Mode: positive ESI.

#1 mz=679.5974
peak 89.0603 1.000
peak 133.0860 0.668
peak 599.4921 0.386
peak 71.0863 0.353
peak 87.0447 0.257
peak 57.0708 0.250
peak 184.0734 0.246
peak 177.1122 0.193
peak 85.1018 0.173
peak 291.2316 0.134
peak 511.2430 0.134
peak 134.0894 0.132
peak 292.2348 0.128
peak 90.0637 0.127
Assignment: Low-mass fragments fit 89.0603 C4H9O2+, 87.0447 C4H7O2+, 85.1018 C6H13+, 71.0863 C5H11+. Often a marker: 89.0603 (polyethylene glycol unit); isomers are possible. No formula scored well. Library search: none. CE 25.

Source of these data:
Source: Mus musculus
MS platform: Thermo Q Exactive Plus Orbitrap
Study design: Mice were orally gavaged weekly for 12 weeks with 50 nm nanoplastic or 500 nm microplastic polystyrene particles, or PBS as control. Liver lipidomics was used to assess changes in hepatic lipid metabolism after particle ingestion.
Time: 12 weeks
Treatment: vehicle (PBS)
Material: liver
Run details: sample source: Liver; chromatography: None (Direct infusion)
Project: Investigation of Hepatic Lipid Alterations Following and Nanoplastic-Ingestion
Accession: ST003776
